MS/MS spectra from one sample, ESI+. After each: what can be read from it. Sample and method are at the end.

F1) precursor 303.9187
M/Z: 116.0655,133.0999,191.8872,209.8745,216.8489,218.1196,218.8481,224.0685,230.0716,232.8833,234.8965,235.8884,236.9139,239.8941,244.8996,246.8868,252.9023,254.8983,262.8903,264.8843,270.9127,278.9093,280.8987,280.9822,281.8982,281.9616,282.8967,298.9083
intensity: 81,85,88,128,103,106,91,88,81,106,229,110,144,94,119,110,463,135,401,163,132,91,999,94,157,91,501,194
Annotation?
Likely inorganic or metal-containing ion. Retention time: 7.0 min.

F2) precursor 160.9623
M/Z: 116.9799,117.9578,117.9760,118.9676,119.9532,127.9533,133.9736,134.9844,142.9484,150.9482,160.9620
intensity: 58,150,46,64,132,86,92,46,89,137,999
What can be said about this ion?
Likely inorganic or metal-containing ion. Retention time: 7.1 min.

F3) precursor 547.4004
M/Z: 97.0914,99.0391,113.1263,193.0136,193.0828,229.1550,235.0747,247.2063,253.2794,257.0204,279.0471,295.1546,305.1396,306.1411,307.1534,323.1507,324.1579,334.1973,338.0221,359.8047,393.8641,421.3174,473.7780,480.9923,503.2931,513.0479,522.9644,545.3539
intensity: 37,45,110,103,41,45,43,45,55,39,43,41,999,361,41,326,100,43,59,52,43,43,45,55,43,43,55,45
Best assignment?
Ion formula C33H55O6+; adduct and structure open. A better scan would help confirm this. Retention time: 7.2 min.

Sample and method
Source: Homo sapiens
Acquired on: maXis
Study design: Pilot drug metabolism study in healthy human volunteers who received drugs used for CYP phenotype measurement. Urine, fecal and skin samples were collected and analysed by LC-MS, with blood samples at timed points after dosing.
Material: urine
Clinical group: healthy
Study: DrugMetabolism
